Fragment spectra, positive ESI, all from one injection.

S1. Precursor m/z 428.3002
strong (>30%): 95.0860 [C7H11+] 147.1165 [C11H15+] 81.0704 [C6H9+] 287.2005 269.1897
medium (5-30%): 241.1943 119.0857 [C9H11+] 145.1012 [C11H13+] 125.0598 [C7H9O2+] 159.1165 [C12H15+] 121.1014 171.1166 [C13H15+] 105.0700 [C8H9+] 173.1325 [C13H17+]
ID: C23H42NO6+; most likely C23H38O6 as [M+NH4]+. No structure assigned. Confidence 0.78. Retention time: 8.6 min.

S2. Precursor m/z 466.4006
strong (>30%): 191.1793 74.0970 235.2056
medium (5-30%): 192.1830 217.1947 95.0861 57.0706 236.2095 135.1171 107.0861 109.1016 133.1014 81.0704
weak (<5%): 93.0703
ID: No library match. No confident formula. Fragments with one fitting formula: 135.1171 C10H15+, 109.1016 C8H13+, 95.0861 C7H11+, 81.0704 C6H9+. Retention time: 8.7 min.

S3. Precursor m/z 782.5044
strong (>30%): 95.0859 [C7H11+] 287.2002 [C19H27O2+] 147.1168 [C11H15+] 269.1895 [C19H25O+] 145.1011 [C11H13+] 241.1948 [C18H25+] 81.0704 [C6H9+]
medium (5-30%): 119.0856 [C9H11+] 159.1167 [C12H15+] 125.0597 [C7H9O2+] 171.1166 [C13H15+] 173.1326 [C13H17+] 133.1012 251.1790 [C19H23+]
ID: Ion formula probably C42H72NO12+. Another ion of the same compound would help confirm this. Confidence 0.76. Retention time: 8.6 min.

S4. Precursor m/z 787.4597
strong (>30%): 387.2136 [C21H32NaO5+] 388.2186
medium (5-30%): 301.1771 [C17H26NaO3+] 245.1509 [C14H22NaO2+] 206.0911 389.2229 360.1899 288.1685 287.1616 [C16H24NaO3+]
weak (<5%): 405.2242 [C21H34NaO6+] 373.1979 [C20H30NaO5+] 260.1378 329.2085 [C19H30NaO3+] 302.1816
ID: Ion formula probably C42H68NaO12+. Confidence 0.78. Retention time: 8.6 min.

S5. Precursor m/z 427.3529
strong (>30%): 74.0970 [C4H12N+]
medium (5-30%): 361.1753 205.0861 [C12H13O3+] 219.1856 [C14H23N2+] 57.0705 [C4H9+] 107.0857 [C8H11+] 95.0861 [C7H11+] 99.0803 [C6H11O+] 81.0703 [C6H9+] 75.1004 121.1015 133.1005 231.0995 161.1760
ID: Ion formula probably C24H47N2O4+. Another ion of the same compound would help confirm this. Confidence 0.85. Retention time: 8.5 min.

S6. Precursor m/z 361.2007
strong (>30%): 133.1012 107.0858 [C8H11+] 179.0702 [C10H11O3+]
medium (5-30%): 301.1798 [C19H25O3+] 165.1273 [C11H17O+] 134.1044 121.1013 74.0970 105.0701 [C8H9+] 93.0703 [C7H9+] 181.0859 [C10H13O3+] 91.0547 [C7H7+] 179.1060 [C11H15O2+] 302.1831
ID: C21H29O5+; most likely C21H28O5 as [M+H]+. No structure assigned. Confidence 0.82. Retention time: 8.8 min.

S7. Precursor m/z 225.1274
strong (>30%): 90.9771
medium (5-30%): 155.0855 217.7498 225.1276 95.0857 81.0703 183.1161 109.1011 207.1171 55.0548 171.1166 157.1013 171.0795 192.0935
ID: Ion formula C16H17O+; adduct and structure open. Much of the strong signal is not assigned to this ion. Retention time: 8.6 min.

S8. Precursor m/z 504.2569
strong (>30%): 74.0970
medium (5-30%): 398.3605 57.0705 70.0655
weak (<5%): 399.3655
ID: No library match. Candidate ion formulas, none certain: C20H43NO11P+ (score 0.28, explains 51%). Fragments with one fitting formula: 74.0970 C4H12N+, 70.0655 C4H8N+. Retention time: 8.5 min.

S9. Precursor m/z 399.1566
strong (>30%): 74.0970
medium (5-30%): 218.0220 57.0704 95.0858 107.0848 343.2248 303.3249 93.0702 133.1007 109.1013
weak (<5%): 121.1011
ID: Ion formula C21H28KO5+; adduct and structure open. Another ion of the same compound would help confirm this. Much of the strong signal is not assigned to this ion. Retention time: 8.9 min.

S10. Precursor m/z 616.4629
strong (>30%): 74.0970 89.0601 [C4H9O2+]
medium (5-30%): 217.7633 57.0704 [C4H9+] 71.0859 [C5H11+] 133.0854 85.1012 [C6H13+] 303.3361 217.7889 107.0856 [C8H11+] 177.1119 [C8H17O4+] 158.9639 171.1163 [C13H15+] 600.5527
ID: Ion formula probably C30H66NO11+. Likely class: Organooxygen compounds. Confidence 0.86. Retention time: 8.9 min.

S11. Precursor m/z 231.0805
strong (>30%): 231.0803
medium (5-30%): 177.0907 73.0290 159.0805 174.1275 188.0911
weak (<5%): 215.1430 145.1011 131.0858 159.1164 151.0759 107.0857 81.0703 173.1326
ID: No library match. No confident formula. Fragments with one fitting formula: 151.0759 C9H11O2+, 107.0857 C8H11+, 81.0703 C6H9+. Retention time: 8.8 min.

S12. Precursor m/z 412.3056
strong (>30%): 74.0970 [C4H12N+]
medium (5-30%): 205.0860 [C12H13O3+] 57.0706 [C4H9+] 81.0703 [C6H9+] 89.0605 95.0861 [C7H11+] 147.1167 [C11H15+] 90.9773 75.1005 171.1172 [C13H15+] 133.1009 105.0698 [C8H9+] 312.7851 119.0860 [C9H11+]
ID: Ion formula probably C23H42NO5+. Confidence 0.84. Retention time: 8.5 min.

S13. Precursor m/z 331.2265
strong (>30%): 271.2055 [C19H27O+] 173.1322 [C13H17+] 285.1842 [C19H25O2+] 253.1951 [C19H25+] 145.1012 [C11H13+] 81.0704 [C6H9+] 133.1012
medium (5-30%): 269.1902 [C19H25O+] 95.0859 [C7H11+] 197.1331 [C15H17+] 171.1166 [C13H15+] 331.2262 [C21H31O3+ precursor] 147.1172 [C11H15+] 211.1484 [C16H19+]
ID: C21H31O3+; most likely C21H30O3 as [M+H]+. No structure assigned. Confidence 0.85. Retention time: 8.5 min.
Chance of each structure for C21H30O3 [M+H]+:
Dehydroepiandrosterone acetate, CC(=O)OC1CCC2(C)C(=CCC3C4CCC(=O)C4(C)CCC32)C1 0.40
CC(=O)OC1CCCC2(C)C1=CCC1C3CCC(=O)C3(C)CCC12 0.09
CC(=O)OC1CC2C3CCC(=O)C3(C)CCC2C2(C)CCCC=C12 0.09
not listed 0.42

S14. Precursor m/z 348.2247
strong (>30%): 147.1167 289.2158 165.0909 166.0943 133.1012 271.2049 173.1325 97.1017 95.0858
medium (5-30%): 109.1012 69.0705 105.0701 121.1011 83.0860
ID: C21H31O4+; most likely C21H30O4 as [M+H]+. No structure assigned. The selected precursor is its M+1 isotope peak. Confidence 0.82. Retention time: 8.4 min.

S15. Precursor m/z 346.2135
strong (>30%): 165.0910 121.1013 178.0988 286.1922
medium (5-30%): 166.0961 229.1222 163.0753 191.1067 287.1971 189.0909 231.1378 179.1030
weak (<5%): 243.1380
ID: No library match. No confident formula. Neutral losses: C2H4O2 to 286.1922. Retention time: 8.7 min.

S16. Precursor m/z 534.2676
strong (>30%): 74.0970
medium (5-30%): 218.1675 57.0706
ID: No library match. Candidate ion formulas, none certain: C21H45NO12P+ (score 0.14, explains 64%). Fragments with one fitting formula: 74.0970 C4H12N+. Retention time: 8.4 min.

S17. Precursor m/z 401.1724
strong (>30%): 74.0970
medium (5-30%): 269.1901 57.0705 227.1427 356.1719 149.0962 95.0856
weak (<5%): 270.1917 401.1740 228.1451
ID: Ion formula probably C21H30KO5+. Another ion of the same compound would help confirm this. Much of the strong signal is not assigned to this ion. Retention time: 8.4 min.

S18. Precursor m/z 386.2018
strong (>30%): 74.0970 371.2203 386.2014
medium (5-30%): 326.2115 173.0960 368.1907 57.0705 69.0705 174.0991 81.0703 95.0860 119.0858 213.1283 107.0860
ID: Ion formula C21H30NaO5+; adduct and structure open. The selected precursor is its M+1 isotope peak. Retention time: 8.4 min.

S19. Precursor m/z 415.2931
strong (>30%): 415.2925 [C23H40N2NaO3+ precursor]
medium (5-30%): 356.2556 [C21H35NNaO2+] 74.0970 [C4H12N+]
weak (<5%): 357.2574 57.0705 [C4H9+] 122.0578 [C5H9NNaO+] 285.1841 82.0270 [C2H5NNaO+]
ID: Ion formula probably C23H40N2NaO3+. Another ion of the same compound would help confirm this. Confidence 0.76. Retention time: 8.4 min.

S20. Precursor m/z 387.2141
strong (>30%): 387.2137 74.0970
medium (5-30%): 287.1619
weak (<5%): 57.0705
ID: Ion formula probably C21H32NaO5+. A better scan would help confirm this. Retention time: 8.8 min.

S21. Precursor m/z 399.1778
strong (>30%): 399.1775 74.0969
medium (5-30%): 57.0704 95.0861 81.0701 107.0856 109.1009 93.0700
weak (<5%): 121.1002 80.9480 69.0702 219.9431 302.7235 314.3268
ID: Ion formula probably C21H28NaO6+. Another ion of the same compound would help confirm this. Retention time: 8.4 min.

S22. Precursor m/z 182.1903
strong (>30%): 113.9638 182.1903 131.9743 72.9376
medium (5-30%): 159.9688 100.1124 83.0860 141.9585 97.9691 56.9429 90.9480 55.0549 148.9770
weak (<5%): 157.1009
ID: Ion formula probably C12H24N+. Much of the strong signal is not assigned to this ion. Retention time: 8.7 min.

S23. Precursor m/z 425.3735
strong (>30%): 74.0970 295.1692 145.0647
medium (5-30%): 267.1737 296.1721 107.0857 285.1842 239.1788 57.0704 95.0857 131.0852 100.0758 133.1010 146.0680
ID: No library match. No confident formula. Fragments with one fitting formula: 107.0857 C8H11+, 100.0758 C5H10NO+, 95.0857 C7H11+, 57.0704 C4H9+. Retention time: 8.9 min.

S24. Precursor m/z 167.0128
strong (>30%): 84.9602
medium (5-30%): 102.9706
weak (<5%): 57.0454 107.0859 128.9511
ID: Likely inorganic or metal-containing ion. Confidence 0.80. Retention time: 8.4 min.

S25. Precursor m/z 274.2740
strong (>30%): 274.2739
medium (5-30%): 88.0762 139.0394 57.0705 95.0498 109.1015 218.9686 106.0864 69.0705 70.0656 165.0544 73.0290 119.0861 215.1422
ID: Ion formula probably C16H36NO2+. Retention time: 8.8 min.

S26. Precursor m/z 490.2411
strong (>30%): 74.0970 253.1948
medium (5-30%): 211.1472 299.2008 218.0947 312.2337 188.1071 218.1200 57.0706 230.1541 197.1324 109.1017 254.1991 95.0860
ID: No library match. No confident formula. Fragments with one fitting formula: 109.1017 C8H13+, 95.0860 C7H11+, 74.0970 C4H12N+. Retention time: 8.4 min.

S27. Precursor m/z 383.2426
strong (>30%): 125.0598 [C7H9O2+] 305.2110 [C19H29O3+] 189.1273 [C13H17O+] 287.2003 [C19H27O2+] 333.2058 [C20H29O4+] 161.1325 [C12H17+] 269.1897 [C19H25O+] 163.1482 [C12H19+]
medium (5-30%): 179.1430 [C12H19O+] 147.1168 [C11H15+] 143.0703 [C7H11O3+] 69.0705 [C5H9+] 171.1170 [C13H15+] 97.0652 [C6H9O+]
ID: C21H35O6+; most likely C21H34O6 as [M+H]+. No structure assigned. Confidence 0.88. Retention time: 8.6 min.

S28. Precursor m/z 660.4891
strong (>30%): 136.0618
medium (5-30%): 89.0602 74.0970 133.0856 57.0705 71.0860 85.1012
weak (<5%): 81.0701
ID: Ion formula probably C32H70NO12+. A better scan would help confirm this. Retention time: 8.8 min.

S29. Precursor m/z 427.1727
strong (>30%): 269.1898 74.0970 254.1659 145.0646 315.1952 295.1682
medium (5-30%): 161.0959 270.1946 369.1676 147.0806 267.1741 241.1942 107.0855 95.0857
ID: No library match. No confident formula. Fragments with one fitting formula: 161.0959 C11H13O+, 145.0646 C10H9O+, 107.0855 C8H11+, 95.0857 C7H11+, 74.0970 C4H12N+. Retention time: 8.9 min.

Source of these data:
Source given for the study: environmental samples
Instrument: Q Exactive HF
Preparation in this study: Soil extracts analysed by LC-MS/MS on a Q Exactive HF in positive mode.
Material: forest soil
Setting: forest
Method: positive mode LC-MS/MS, Q Exactive HF
Study: Tuebingen Forest Soil Meta-Metabolome
